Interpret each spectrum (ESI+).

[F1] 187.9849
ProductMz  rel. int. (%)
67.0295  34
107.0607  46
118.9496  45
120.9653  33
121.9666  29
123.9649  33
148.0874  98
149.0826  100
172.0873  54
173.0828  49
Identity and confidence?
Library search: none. Formula: undetermined. By mass alone: 67.0295 C3H3N2+. RT = 7.6 min

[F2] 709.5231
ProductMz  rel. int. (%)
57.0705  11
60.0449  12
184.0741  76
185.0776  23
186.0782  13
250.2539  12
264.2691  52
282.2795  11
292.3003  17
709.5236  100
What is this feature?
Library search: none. Formula: undetermined. By mass alone: 60.0449 C2H6NO+, 57.0705 C4H9+. RT = 7.4 min

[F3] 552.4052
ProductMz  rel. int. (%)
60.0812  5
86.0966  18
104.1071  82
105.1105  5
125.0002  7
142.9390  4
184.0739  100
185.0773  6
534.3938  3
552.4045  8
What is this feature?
C28H59NO7P+; most likely C28H58NO7P as [M+H]+. No structure assigned. Class: Glycerophospholipids. Estimated probability 0.98. RT = 7.7 min.
Fragment ions: 60.0812: C3H10N+ | 86.0966: C5H12N+ | 104.1071: C5H14NO+ | 125.0002: C2H6O4P+ | 184.0739: C5H15NO4P+ | 552.4045: precursor

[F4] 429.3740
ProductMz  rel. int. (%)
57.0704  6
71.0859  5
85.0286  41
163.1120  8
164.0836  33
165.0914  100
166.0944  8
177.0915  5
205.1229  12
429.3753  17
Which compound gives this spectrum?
Tentative composition C29H49O2+. A better scan would help confirm this. Estimated probability 0.86. RT = 7.1 min.
Fragment ions: 57.0704: C4H9+ | 71.0859: C5H11+ | 85.0286: C4H5O2+ | 163.1120: C11H15O+ | 164.0836: C10H12O2+• | 165.0914: C10H13O2+ | 177.0915: C11H13O2+ | 205.1229: C13H17O2+ | 429.3753: precursor
Possible structures for C29H48O2 [M+H]+ (probability): CC(=CCCC(C)CCCC1(C)CCc2c(C)c(O)c(C)c(C)c2O1)CCCC(C)C, p=0.29 | Cc1c(C)c2c(c(C)c1O)CCC(C)(CCCC(C)CCCC(C)CCC1CC1C)O2, p=0.03 | other, p=0.68

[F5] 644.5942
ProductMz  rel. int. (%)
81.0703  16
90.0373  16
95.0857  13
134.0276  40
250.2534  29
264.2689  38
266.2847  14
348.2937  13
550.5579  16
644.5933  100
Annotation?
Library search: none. Formula: undetermined. By mass alone: 95.0857 C7H11+, 81.0703 C6H9+. RT = 7.3 min

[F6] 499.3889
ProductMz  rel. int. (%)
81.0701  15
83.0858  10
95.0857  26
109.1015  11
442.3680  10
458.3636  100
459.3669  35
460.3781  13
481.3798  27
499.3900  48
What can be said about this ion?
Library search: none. Formula: undetermined. Losses from the precursor: H2O to 481.3798. By mass alone: 109.1015 C8H13+, 95.0857 C7H11+, 83.0858 C6H11+, 81.0701 C6H9+. RT = 7.3 min

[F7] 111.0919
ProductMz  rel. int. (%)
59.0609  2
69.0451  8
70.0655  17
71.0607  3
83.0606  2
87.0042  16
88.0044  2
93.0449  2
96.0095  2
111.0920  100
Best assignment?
Composition C6H11N2+; not identified further. A better scan would help confirm this. Estimated probability 0.98. RT = 7.7 min.
Fragment ions: 59.0609: C2H7N2+ (C4H4 lost) | 69.0451: C3H5N2+ (C3H6 lost) | 70.0655: C4H8N+ (C2H3N lost) | 71.0607: C3H7N2+ (C3H4 lost) | 83.0606: C4H7N2+ (C2H4 lost) | 111.0920: precursor

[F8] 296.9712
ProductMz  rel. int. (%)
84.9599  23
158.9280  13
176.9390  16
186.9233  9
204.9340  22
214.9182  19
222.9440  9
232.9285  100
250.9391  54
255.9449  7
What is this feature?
Reads as inorganic or metal-containing ion. Estimated probability 0.80. RT = 9.0 min

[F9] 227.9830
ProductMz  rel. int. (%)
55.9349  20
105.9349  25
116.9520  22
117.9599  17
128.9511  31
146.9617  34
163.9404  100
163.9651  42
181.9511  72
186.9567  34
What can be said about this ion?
Reads as inorganic or metal-containing ion. Estimated probability 0.80. RT = 8.8 min

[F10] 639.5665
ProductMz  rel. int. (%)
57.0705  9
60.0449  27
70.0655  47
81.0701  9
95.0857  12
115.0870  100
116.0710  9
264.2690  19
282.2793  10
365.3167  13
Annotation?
[M+H]+ of C38H74N2O5; a weak lead is CCCCCCCCCCCCCCC(=O)OC(CCCCCCCCC)CCCCCCCC(=O)NC(CCCN)C(=O)O or something close to it. Class: Carboxylic acids and derivatives. Estimated probability 0.50. RT = 7.4 min.
Fragment ions: 57.0705: C4H9+ | 60.0449: C2H6NO+ | 70.0655: C4H8N+ | 81.0701: C6H9+ | 95.0857: C7H11+ | 115.0870: C5H11N2O+ | 116.0710: C5H10NO2+ | 264.2690: C18H34N+ | 282.2793: C18H36NO+ | 365.3167: C22H41N2O2+
Possible structures for C38H74N2O5 [M+H]+ (probability): CCCCCCCCCCCCCCC(=O)OC(CCCCCCCCC)CCCCCCCC(=O)NC(CCCN)C(=O)O, p=0.07 | 5-amino-2-(9-undecanoyloxydocosanoylamino)pentanoic acid, CCCCCCCCCCCCCC(CCCCCCCC(=O)NC(CCCN)C(=O)O)OC(=O)CCCCCCCCCC, p=0.05 | 5-amino-2-(9-tridecanoyloxyicosanoylamino)pentanoic acid, CCCCCCCCCCCCC(=O)OC(CCCCCCCCCCC)CCCCCCCC(=O)NC(CCCN)C(=O)O, p=0.05 | 5-amino-2-(9-decanoyloxytricosanoylamino)pentanoic acid, CCCCCCCCCCCCCCC(CCCCCCCC(=O)NC(CCCN)C(=O)O)OC(=O)CCCCCCCCC, p=0.05 | 5-amino-2-(9-dodecanoyloxyhenicosanoylamino)pentanoic acid, CCCCCCCCCCCCC(CCCCCCCC(=O)NC(CCCN)C(=O)O)OC(=O)CCCCCCCCCCC, p=0.04 | other, p=0.74

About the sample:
Organism or sample type: Mus musculus
Instrument: Q Exactive
Study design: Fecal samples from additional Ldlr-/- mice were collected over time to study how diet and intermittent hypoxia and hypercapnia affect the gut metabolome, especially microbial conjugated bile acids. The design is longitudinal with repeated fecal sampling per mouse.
Material: feces
Title: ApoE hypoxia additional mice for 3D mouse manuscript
